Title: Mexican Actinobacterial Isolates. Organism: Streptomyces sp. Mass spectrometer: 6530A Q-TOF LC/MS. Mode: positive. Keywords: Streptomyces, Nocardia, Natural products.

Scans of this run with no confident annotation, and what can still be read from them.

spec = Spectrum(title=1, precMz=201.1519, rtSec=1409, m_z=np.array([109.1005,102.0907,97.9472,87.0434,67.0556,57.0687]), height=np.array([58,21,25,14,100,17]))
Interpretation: Fragments with one fitting formula: 67.0556 C5H7+. No confident formula. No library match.

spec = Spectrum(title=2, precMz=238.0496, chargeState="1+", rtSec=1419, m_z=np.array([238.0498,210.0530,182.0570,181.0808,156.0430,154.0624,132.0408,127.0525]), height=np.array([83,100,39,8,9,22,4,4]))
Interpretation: Neutral losses: CO to 210.0530. Tentative formulas, best first: C6H12N3O5S+ 0.15. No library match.

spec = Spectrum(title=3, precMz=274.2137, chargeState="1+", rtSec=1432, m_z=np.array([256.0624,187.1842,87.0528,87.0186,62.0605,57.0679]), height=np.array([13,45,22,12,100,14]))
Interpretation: Fragments with one fitting formula: 62.0605 C2H8NO+, 57.0679 C4H9+. No confident formula. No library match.

spec = Spectrum(title=4, precMz=943.5239, chargeState="1+", rtSec=1435, m_z=np.array([423.3549,411.3704,283.2341,269.2240,229.1939,221.1916,217.1910,217.1569,212.0215,205.0431,203.1813,201.1702,177.1561,163.1446,161.1283,159.0275,149.1285,149.0916,145.0975,145.0488,141.0121,137.1319,133.0994,123.1168,113.0545,111.0104,109.1037,107.0822,97.0301,85.0271,81.0678,75.0441,73.0233,71.0483,57.0296,55.0535]), height=np.array([19,10,14,18,12,9,20,37,9,12,100,28,29,57,42,18,16,15,16,25,27,11,16,11,10,8,66,18,9,79,44,21,14,33,17,12]), ann=["","","","C20H29+","C17H25+","C15H25O+","","C15H21O+","","","C15H23+","","","","","C6H7O5+","","","","C6H9O4+","","C10H17+","C10H13+","C9H15+","","","","","C5H5O2+","C4H5O2+","C6H9+","C3H7O2+","","C4H7O+","","C4H7+"])
Interpretation: Best ion formula, uncertain: C48H79O18+.
Ranked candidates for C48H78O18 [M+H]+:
  14% CC(C)=CCC1OC23CC4(CO2)C(CCC2C5(C)CCC(OC6OC(CO)C(O)C(OC7OC(CO)C(O)C(O)C7O)C6OC6OC(C)C(O)C(O)C6O)C(C)(C)C5CCC24C)C3C1(C)O
  4% C=C(C)C1CCC2(C(=O)OC3OC(COC4OC(CO)C(OC5OC(C)C(O)C(O)C5O)C(O)C4O)C(O)C(O)C3O)CCC3(C)C(CCC4C5(C)CCC(O)C(C)(CO)C5CCC43C)C12
  4% CC1OC(OC2C(O)C(CO)OC(OC3CCC4(C)C(CCC5(C)C4CC=C4C6CC(C)(C)CCC6(C(=O)O)CCC45C)C3(C)CO)C2OC2OC(CO)C(O)C(O)C2O)C(O)C(O)C1O
  78% none of these

spec = Spectrum(title=5, precMz=404.2057, chargeState="1+", rtSec=1437, m_z=np.array([316.2878,207.1102,185.0961,121.0649,105.0701,91.0530,83.0446,69.0331]), height=np.array([6,10,7,15,100,25,10,11]), ann=["","","C13H13O+","C8H9O+","C8H9+","C7H7+","","C4H5O+"])
Interpretation: Best ion formula, uncertain: C22H30NO6+.

spec = Spectrum(title=6, precMz=790.3763, chargeState="1+", rtSec=1443, m_z=np.array([270.8091,147.0648,121.0637,111.0423,105.0689,81.0311,69.0363,61.0280,57.0303]), height=np.array([5,10,73,9,100,5,17,15,8]), ann=["","C6H11O4+","C8H9O+","C6H7O2+","C8H9+","","","C2H5O2+",""])
Interpretation: Best ion formula, uncertain: C44H56NO12+. This ion alone may not settle the call.

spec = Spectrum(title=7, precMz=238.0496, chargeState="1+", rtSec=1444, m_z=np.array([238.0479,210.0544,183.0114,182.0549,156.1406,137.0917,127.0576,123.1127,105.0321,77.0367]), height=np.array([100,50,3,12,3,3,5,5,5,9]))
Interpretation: Neutral losses: CO to 210.0544. Tentative formulas, best first: C14H8NO3+ 0.66. Top candidate: [M+H]+ of C14H7NO3. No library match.

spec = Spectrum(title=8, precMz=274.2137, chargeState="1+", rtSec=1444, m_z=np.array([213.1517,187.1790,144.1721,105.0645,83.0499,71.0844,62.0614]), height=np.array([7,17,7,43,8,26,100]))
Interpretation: Fragments with one fitting formula: 71.0844 C5H11+, 62.0614 C2H8NO+. Tentative formulas, best first: C13H28N3O3+ 0.42. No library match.

spec = Spectrum(title=9, precMz=545.2712, chargeState="1+", rtSec=1449, m_z=np.array([285.2416,239.9943,229.2092,155.8937,137.1194,117.0890,109.0941,98.9844,97.1025,95.0811,85.1015,75.0369,71.0853,69.0696,67.0537,57.0682,57.0302]), height=np.array([100,7,23,4,6,14,6,4,5,35,21,6,74,46,17,24,5]), ann=["C17H33O3+","","","","","C6H13O2+","","H4O4P+","C7H13+","","C6H13+","","C5H11+","C5H9+","C5H7+","C4H9+",""])
Interpretation: A weak lead: LPI 14:0, C23H45O12P, [M+H]+.

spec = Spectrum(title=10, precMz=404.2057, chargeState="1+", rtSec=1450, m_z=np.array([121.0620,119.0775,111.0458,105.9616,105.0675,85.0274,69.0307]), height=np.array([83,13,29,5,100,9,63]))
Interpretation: Best ion formula, uncertain: C22H30NO6+. A better scan would help confirm this. Much of the strong signal is not assigned to this ion.

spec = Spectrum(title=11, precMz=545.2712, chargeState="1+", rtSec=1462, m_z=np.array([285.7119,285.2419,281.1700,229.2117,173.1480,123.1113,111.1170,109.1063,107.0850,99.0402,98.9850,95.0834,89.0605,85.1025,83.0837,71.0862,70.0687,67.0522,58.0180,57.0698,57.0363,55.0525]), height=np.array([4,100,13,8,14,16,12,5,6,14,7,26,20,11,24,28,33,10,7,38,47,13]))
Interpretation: Fragments with one fitting formula: 111.1170 C8H15+, 89.0605 C4H9O2+, 85.1025 C6H13+, 83.0837 C6H11+, 71.0862 C5H11+, 57.0698 C4H9+, 55.0525 C4H7+. Often a marker: 89.0605 (polyethylene glycol unit); isomers are possible. No confident formula. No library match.

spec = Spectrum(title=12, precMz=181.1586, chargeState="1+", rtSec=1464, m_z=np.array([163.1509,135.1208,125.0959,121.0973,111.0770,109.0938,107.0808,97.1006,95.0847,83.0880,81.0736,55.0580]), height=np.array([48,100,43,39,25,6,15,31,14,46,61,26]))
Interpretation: The ion is C12H21O+. This ion alone may not settle the call. Much of the strong signal is not assigned to this ion.

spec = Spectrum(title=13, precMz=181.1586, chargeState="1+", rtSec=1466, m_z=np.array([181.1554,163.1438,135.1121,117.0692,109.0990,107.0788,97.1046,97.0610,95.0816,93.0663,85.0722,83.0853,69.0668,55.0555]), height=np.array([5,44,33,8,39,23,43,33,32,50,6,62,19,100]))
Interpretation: Likely formula C12H20O ([M+H]+, ion C12H21O+). Much of the strong signal is not assigned to this ion.

spec = Spectrum(title=14, precMz=199.1804, chargeState="1+", rtSec=1470, m_z=np.array([181.1613,163.1444,139.1106,127.1035,125.0953,123.1120,111.1143,111.0800,109.1010,107.0840,97.1000,95.0878,83.0852,81.0693,73.0679,71.0851,71.0512,69.0706,59.0487,57.0678,55.0542]), height=np.array([10,23,15,4,26,20,9,16,33,24,44,13,48,14,4,16,6,100,10,5,94]), ann=["","","C9H15O+ loss of C2H8N2","","C8H13O+ loss of C3H10N2","","","C7H11O+ loss of C4H12N2","C8H13+ loss of C3H10N2O","C8H11+ loss of C3H12N2O","C7H13+","","C6H11+","C6H9+","","C5H11+","","C5H9+","C3H7O+","","C4H7+"])
Interpretation: Best ion formula, uncertain: C11H23N2O+.

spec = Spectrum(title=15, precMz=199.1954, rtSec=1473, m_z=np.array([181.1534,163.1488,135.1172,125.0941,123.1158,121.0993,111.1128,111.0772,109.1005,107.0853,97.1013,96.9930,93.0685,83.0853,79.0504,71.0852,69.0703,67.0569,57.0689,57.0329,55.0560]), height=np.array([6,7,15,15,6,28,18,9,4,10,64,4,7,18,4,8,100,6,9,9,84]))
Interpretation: No confident formula. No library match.

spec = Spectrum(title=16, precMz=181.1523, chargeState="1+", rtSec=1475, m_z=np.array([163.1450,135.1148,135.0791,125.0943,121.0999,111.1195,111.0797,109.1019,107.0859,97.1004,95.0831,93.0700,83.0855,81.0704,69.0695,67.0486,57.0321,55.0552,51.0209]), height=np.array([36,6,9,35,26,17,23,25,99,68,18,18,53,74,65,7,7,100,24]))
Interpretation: No confident formula. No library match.
